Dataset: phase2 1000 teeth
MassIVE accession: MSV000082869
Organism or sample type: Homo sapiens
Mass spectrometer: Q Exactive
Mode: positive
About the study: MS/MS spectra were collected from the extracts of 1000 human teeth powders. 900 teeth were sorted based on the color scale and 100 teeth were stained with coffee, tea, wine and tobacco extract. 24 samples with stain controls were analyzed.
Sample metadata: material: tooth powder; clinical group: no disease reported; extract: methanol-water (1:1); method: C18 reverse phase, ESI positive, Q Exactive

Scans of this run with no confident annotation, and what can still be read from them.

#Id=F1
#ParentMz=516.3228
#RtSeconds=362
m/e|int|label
375.172|100|C23H23N2O3+
319.109|42|C19H15N2O3+
431.234|42|C27H31N2O3+ (C5H11N lost)
263.046|22|
487.297|21|C31H39N2O3+ (CH3N lost)
ID: Best ion formula, uncertain: C32H42N3O3+. A better scan would help confirm this. (p = 0.64)

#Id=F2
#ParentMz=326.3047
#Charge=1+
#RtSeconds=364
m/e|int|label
326.305|100|precursor
309.278|36|C20H37O2+ (NH3 lost)
95.085|22|C7H11+
308.295|21|C20H38NO+ (H2O lost)
83.086|20|C6H11+
81.070|19|C6H9+
121.101|15|C9H13+
97.101|15|C7H13+
109.101|11|C8H13+
135.117|10|C10H15+
93.070|8|C7H9+
123.117|7|C9H15+
308.264|6|
107.086|4|C8H11+
149.133|4|C11H17+
308.204|4|
111.117|3|C8H15+
84.081|3|C5H10N+
186.222|3|C12H28N+
102.091|3|C5H12NO+
96.089|3|
79.054|3|C6H7+
247.242|3|C18H31+ (C2H9NO2 lost)
265.251|2|
279.784|2|
229.179|2|
ID: A weak lead: NAE 18:1, C20H39NO2, [M+H]+. (p = 0.52)

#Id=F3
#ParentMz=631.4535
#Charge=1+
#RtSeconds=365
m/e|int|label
631.454|100|precursor
613.444|20|C36H62NaO6+ (H2O lost)
353.230|19|C18H34NaO5+
335.219|9|C18H32NaO4+
337.235|4|C18H34NaO4+
595.436|2|
317.208|1|C18H30NaO3+
235.130|1|C12H20NaO3+
319.224|1|C18H32NaO3+
301.213|1|C18H30NaO2+
ID: Likely formula C36H64O7 ([M+Na]+, ion C36H64NaO7+). Class: Fatty Acyls. (p = 0.87)

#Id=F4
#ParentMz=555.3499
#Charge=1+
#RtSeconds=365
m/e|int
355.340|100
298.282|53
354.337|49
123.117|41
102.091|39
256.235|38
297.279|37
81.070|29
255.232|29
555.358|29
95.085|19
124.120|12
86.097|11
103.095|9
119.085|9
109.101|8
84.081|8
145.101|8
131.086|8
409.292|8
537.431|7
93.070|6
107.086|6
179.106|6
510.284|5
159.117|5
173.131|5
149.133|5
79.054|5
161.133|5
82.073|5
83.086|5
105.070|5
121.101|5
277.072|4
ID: Fragments with one fitting formula: 159.117 C12H15+, 145.101 C11H13+, 131.086 C10H11+, 123.117 C9H15+, 119.085 C9H11+, 109.101 C8H13+, 107.086 C8H11+, 102.091 C5H12NO+, 95.085 C7H11+, 93.070 C7H9+, 86.097 C5H12N+, 84.081 C5H10N+, 81.070 C6H9+. No formula scored well. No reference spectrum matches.

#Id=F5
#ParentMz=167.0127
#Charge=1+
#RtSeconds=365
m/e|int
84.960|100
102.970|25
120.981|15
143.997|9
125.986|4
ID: Reads as inorganic or metal-containing ion. (p = 0.80)

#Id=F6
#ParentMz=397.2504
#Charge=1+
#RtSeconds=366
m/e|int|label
231.078|100|C12H16KO2+
175.016|88|C8H8KO2+
111.117|18|C8H15+
287.141|17|C16H24KO2+
95.085|7|C7H11+
119.085|7|C9H11+
81.070|5|C6H9+
86.097|5|
86.060|4|
114.091|4|
ID: Best ion formula, uncertain: C24H38KO2+. This ion alone may not settle the call. (p = 0.68)

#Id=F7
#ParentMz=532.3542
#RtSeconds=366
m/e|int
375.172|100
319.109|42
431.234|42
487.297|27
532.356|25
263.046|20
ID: Losses from the precursor: C2H7N to 487.297. Tentative formulas, best first: C31H51NO4P+ 0.42. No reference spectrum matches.

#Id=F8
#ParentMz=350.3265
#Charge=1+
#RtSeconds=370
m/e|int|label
89.060|100|
151.097|75|C6H15O4+
133.086|25|
333.299|17|C19H41O4+ (NH3 lost)
85.101|13|C6H13+
107.070|5|C4H11O3+
95.086|4|C7H11+
ID: [M+NH4]+ of C19H40O4; a weak lead is 2-[2-(2-tridecoxyethoxy)ethoxy]ethanol, CCCCCCCCCCCCCOCCOCCOCCO or something close to it. (p = 0.58).
Candidates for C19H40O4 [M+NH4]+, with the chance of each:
- 2-[2-(2-tridecoxyethoxy)ethoxy]ethanol, CCCCCCCCCCCCCOCCOCCOCCO, p=0.58
- other, p=0.42

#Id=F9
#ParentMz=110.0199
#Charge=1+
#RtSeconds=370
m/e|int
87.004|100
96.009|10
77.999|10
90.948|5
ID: Probably not a sample metabolite as such: magnesium adduct ion, MgC2H4N3O+. (p = 0.92)

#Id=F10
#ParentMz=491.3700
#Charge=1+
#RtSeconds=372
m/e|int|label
491.374|100|precursor
353.230|52|C18H34NaO5+
211.094|28|C9H16NaO4+
473.359|4|C28H50NaO4+ (H2O lost)
95.086|3|C7H11+
ID: Best ion formula, uncertain: C28H52NaO5+. (p = 0.69)

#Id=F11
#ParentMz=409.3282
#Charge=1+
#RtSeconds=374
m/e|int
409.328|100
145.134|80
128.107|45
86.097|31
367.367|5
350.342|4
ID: Fragments with one fitting formula: 145.134 C7H17N2O+, 128.107 C7H14NO+, 86.097 C5H12N+. Possible markers: 86.097 (leucine or isoleucine immonium). Tentative formulas, best first: C21H41N6O2+ 0.18. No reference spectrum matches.

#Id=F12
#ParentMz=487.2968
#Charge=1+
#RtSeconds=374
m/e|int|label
375.172|100|C21H28O4P+
319.109|50|C17H20O4P+
263.047|39|C13H12O4P+
431.234|20|C25H36O4P+ (C4H8 lost)
ID: Tentatively CC(C)(C)c1cc2c(c(C(C)(C)C)c1)OP(=O)(O)Oc1c(cc(C(C)(C)C)cc1C(C)(C)C)C2 (C29H43O4P, [M+H]+). (p = 0.54).
Candidates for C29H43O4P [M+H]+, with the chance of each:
- CC(C)(C)c1cc2c(c(C(C)(C)C)c1)OP(=O)(O)Oc1c(cc(C(C)(C)C)cc1C(C)(C)C)C2, p=0.54
- CC(C)(C)c1ccc2c(C(C)(C)C)c1Cc1c(C(C)(C)C)ccc(c1C(C)(C)C)OP(=O)(O)O2, p=0.04
- COP1(=O)Oc2c(cc(C(C)(C)C)cc2C(C)(C)C)-c2cc(C(C)(C)C)cc(C(C)(C)C)c2O1, p=0.04
- CC(C)(C)c1cc2c(c(C(C)(C)C)c1)Cc1c(cc(C(C)(C)C)cc1C(C)(C)C)OP(=O)(O)O2, p=0.04
- other, p=0.34

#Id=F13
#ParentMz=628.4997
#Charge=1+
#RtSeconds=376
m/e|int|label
89.060|100|C4H9O2+
133.086|77|C6H13O3+
415.254|22|C18H39O10+
177.112|20|C8H17O4+
81.070|6|C6H9+
87.044|6|C4H7O2+
95.086|6|C7H11+
277.216|5|C18H29O2+
279.232|4|C18H31O2+
ID: [M+NH4]+ of C32H66O10; a weak lead is CCCCCCCCCCCCCCOCCOCCOCCOCCOCCOCCOCCOCCOCCO or something close to it. Class: Organooxygen compounds. (p = 0.64).
Candidates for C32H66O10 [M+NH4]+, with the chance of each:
- CCCCCCCCCCCCCCOCCOCCOCCOCCOCCOCCOCCOCCOCCO, p=0.64
- other, p=0.36

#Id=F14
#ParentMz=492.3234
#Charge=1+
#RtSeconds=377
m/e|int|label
363.172|100|C20H28O4P+
307.109|61|C16H20O4P+
251.047|49|C12H12O4P+
419.234|39|C24H36O4P+ (C4H11N lost)
475.297|13|C28H44O4P+ (NH3 lost)
ID: Tentatively bis(2,4-ditert-butylphenyl) hydrogen phosphate, CC(C)(C)c1ccc(OP(=O)(O)Oc2ccc(C(C)(C)C)cc2C(C)(C)C)c(C(C)(C)C)c1 (C28H43O4P, [M+NH4]+). (p = 0.64).
Candidates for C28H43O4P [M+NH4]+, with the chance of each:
- bis(2,4-ditert-butylphenyl) hydrogen phosphate, CC(C)(C)c1ccc(OP(=O)(O)Oc2ccc(C(C)(C)C)cc2C(C)(C)C)c(C(C)(C)C)c1, p=0.64
- bis(2,6-ditert-butylphenyl) hydrogen phosphate, CC(C)(C)c1cccc(C(C)(C)C)c1OP(=O)(O)Oc1c(C(C)(C)C)cccc1C(C)(C)C, p=0.04
- bis(3,5-ditert-butylphenyl) hydrogen phosphate, CC(C)(C)c1cc(OP(=O)(O)Oc2cc(C(C)(C)C)cc(C(C)(C)C)c2)cc(C(C)(C)C)c1, p=0.03
- other, p=0.29

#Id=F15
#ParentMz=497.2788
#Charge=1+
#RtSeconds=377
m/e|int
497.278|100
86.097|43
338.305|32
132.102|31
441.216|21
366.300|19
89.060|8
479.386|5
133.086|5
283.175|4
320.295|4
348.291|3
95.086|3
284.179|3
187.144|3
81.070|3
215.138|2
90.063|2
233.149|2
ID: Losses from the precursor: C4H8 to 441.216. Fragments with one fitting formula: 133.086 C6H13O3+, 132.102 C6H14NO2+, 95.086 C7H11+, 89.060 C4H9O2+, 86.097 C5H12N+, 81.070 C6H9+. Possible markers: 89.060 (polyethylene glycol unit), 86.097 (leucine or isoleucine immonium). Tentative formulas, best first: C24H41N4O5S+ 0.11. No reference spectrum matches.

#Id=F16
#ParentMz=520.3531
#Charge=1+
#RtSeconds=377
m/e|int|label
363.172|100|C20H28O4P+
307.109|59|C16H20O4P+
251.047|42|C12H12O4P+
419.235|40|C24H36O4P+
407.297|34|
475.297|19|C28H44O4P+ (C2H7N lost)
377.179|12|
376.174|11|
406.294|10|
489.303|9|
262.193|8|
ID: [M+NH4]+ of C30H47O4P, probably bis(2,4-ditert-butylphenyl) ethyl phosphate, CCOP(=O)(Oc1ccc(C(C)(C)C)cc1C(C)(C)C)Oc1ccc(C(C)(C)C)cc1C(C)(C)C. (p = 0.73).
Candidates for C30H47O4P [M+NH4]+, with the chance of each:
- bis(2,4-ditert-butylphenyl) ethyl phosphate, CCOP(=O)(Oc1ccc(C(C)(C)C)cc1C(C)(C)C)Oc1ccc(C(C)(C)C)cc1C(C)(C)C, p=0.73
- other, p=0.27
